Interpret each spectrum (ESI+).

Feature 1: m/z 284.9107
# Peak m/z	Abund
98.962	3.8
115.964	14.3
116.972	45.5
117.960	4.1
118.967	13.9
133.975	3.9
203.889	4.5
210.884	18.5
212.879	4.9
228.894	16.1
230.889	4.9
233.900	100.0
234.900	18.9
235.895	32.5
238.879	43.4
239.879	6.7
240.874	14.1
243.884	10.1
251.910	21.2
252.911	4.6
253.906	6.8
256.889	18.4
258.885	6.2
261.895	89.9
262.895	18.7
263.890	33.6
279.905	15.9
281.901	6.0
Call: Likely inorganic or metal-containing ion. Retention time: 655 s.

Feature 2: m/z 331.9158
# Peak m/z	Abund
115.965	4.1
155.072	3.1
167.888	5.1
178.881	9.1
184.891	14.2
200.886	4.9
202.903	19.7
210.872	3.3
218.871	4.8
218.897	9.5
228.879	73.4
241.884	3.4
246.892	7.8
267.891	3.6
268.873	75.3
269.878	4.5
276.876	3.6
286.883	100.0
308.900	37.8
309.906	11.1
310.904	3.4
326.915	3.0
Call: Likely inorganic or metal-containing ion. Retention time: 655 s.

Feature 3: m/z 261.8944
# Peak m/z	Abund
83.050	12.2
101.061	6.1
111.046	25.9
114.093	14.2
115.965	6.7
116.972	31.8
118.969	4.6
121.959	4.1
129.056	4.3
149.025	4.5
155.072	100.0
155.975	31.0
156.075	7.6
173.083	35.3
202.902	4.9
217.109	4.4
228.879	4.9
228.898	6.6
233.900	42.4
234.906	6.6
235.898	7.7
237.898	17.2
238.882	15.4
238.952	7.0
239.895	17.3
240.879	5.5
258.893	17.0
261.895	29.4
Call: Likely inorganic or metal-containing ion. Retention time: 655 s.

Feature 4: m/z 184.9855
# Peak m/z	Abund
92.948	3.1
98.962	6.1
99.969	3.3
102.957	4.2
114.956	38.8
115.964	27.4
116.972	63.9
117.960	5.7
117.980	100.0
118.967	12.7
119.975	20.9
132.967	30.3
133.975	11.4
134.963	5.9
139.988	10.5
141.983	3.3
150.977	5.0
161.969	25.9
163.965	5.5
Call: Likely inorganic or metal-containing ion. Retention time: 656 s.

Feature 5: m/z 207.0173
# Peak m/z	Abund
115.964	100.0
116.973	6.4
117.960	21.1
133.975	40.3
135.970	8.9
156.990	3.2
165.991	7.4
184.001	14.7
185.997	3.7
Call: Likely inorganic or metal-containing ion. Retention time: 656 s.

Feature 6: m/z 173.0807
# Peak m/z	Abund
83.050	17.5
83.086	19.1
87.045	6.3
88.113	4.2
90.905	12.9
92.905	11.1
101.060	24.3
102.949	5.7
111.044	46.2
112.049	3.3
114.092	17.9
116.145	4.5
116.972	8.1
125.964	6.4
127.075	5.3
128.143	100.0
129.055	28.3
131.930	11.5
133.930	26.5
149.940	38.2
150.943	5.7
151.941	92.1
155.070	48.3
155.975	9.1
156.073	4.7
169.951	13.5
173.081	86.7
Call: The ion is C8H13O4+. A better scan would help confirm this. Retention time: 657 s.

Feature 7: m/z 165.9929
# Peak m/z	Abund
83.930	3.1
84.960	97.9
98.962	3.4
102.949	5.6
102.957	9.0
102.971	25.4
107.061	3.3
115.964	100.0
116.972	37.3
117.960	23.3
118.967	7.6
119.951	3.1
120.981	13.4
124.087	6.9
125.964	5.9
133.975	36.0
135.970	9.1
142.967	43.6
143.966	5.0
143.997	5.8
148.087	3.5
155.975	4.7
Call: Likely inorganic or metal-containing ion. Retention time: 657 s.

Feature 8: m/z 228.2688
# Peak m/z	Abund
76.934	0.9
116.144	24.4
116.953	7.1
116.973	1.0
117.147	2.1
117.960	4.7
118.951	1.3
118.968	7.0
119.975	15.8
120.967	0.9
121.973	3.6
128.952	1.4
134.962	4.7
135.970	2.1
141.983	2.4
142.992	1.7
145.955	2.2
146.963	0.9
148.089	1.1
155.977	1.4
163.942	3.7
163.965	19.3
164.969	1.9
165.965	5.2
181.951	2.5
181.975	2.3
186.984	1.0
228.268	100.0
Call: Best ion formula, uncertain: C15H34N+. A better scan would help confirm this. Retention time: 657 s.

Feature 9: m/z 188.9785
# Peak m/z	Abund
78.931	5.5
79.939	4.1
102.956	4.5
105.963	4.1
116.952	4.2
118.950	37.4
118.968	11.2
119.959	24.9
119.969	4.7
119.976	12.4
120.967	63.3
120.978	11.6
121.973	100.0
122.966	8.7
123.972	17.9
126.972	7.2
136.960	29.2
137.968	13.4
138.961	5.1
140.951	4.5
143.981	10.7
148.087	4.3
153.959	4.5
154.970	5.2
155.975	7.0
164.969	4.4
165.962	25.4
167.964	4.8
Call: Likely inorganic or metal-containing ion. Retention time: 658 s.

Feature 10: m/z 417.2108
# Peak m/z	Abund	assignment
84.960	6.1
101.061	9.5	C5H9O2+
111.046	50.6	C6H7O2+
116.973	6.9
129.056	26.1	C6H9O3+
147.066	8.2	C6H11O4+
155.070	100.0
156.074	5.6
161.971	5.4
173.083	87.7
174.087	6.4
174.902	5.9
192.913	7.9
217.107	57.8	C10H17O5+
218.114	5.7
219.911	6.1
220.908	7.4
227.130	5.9	C12H19O4+
238.919	9.1
248.901	32.0
251.888	5.4
264.879	5.5
265.916	7.5
266.877	5.8
266.915	29.6
306.816	6.4
345.158	15.7	C16H25O8+
417.213	31.6	C20H33O9+ (precursor)
Call: Likely formula C20H32O9 ([M+H]+, ion C20H33O9+). A better scan would help confirm this. Retention time: 658 s.

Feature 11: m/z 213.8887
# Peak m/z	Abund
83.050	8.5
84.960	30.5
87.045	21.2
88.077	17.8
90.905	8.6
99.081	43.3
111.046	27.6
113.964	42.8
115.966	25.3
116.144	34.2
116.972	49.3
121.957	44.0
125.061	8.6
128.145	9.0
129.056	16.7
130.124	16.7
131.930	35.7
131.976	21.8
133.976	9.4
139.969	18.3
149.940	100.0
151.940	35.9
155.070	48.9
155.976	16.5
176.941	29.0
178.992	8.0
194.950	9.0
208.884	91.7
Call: Likely inorganic or metal-containing ion. Retention time: 659 s.

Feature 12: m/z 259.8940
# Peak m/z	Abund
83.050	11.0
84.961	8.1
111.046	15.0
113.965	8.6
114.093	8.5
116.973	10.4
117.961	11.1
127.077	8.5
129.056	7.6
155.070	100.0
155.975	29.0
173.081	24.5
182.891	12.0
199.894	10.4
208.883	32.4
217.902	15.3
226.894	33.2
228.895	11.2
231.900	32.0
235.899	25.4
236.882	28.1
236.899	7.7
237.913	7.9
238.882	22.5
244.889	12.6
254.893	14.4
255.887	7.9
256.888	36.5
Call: Likely inorganic or metal-containing ion. Retention time: 659 s.

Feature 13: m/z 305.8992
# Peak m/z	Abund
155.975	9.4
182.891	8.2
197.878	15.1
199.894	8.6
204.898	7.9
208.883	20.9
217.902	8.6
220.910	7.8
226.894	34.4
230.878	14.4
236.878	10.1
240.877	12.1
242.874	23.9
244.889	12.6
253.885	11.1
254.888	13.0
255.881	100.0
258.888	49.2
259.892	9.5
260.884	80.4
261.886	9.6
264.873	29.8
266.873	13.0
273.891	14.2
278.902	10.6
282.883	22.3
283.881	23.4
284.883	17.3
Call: Likely inorganic or metal-containing ion. Retention time: 660 s.

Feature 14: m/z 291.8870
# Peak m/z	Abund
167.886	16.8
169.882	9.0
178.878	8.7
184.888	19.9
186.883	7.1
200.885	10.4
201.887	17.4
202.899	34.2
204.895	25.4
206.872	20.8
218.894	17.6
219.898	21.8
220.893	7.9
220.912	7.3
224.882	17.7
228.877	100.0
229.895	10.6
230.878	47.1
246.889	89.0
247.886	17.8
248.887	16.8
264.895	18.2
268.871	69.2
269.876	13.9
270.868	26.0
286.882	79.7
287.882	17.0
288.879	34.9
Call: Likely inorganic or metal-containing ion. Retention time: 660 s.

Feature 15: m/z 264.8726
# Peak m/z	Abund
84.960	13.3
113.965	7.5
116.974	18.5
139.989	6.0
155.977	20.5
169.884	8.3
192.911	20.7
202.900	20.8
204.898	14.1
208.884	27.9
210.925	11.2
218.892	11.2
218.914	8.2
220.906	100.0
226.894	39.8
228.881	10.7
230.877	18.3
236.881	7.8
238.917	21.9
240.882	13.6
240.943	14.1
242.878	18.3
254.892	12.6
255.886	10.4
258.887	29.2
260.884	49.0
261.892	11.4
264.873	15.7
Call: Likely inorganic or metal-containing ion. Retention time: 661 s.

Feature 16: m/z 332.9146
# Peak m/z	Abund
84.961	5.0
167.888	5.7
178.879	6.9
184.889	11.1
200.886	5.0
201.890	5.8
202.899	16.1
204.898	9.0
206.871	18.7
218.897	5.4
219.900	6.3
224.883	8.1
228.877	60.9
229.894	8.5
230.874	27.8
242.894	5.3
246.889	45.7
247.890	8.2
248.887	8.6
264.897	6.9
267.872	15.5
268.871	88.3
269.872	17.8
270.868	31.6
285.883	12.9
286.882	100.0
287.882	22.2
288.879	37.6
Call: Likely inorganic or metal-containing ion. Retention time: 661 s.

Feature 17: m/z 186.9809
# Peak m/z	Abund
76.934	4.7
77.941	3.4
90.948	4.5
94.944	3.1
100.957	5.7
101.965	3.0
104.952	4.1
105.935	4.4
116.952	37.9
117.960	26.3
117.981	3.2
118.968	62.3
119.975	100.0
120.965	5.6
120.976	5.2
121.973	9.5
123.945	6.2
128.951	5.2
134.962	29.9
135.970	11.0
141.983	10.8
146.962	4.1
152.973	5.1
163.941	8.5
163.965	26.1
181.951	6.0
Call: Likely inorganic or metal-containing ion. Retention time: 662 s.

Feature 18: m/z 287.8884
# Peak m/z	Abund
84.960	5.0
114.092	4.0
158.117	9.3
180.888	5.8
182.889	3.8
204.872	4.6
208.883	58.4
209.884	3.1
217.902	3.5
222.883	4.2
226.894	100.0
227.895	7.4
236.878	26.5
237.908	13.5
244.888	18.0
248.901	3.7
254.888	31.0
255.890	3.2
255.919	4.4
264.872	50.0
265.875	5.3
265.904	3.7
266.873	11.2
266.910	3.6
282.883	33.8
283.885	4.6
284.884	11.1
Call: Likely inorganic or metal-containing ion. Retention time: 663 s.

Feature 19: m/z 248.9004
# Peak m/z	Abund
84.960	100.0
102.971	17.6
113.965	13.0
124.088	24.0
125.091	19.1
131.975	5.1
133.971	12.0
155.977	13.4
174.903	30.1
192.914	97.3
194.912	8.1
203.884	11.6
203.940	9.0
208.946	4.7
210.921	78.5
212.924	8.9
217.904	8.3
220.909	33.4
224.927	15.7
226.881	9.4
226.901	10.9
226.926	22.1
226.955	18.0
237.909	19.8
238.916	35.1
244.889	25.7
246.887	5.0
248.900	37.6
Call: Likely inorganic or metal-containing ion. Retention time: 663 s.

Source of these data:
Organism: Homo sapiens
MS platform: Q Exactive
Study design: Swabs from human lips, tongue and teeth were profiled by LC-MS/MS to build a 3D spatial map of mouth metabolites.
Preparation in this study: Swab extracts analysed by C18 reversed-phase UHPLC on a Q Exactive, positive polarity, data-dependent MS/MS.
Method: C18 RP-UHPLC, Q Exactive, positive mode
Material: mouth swab
Project: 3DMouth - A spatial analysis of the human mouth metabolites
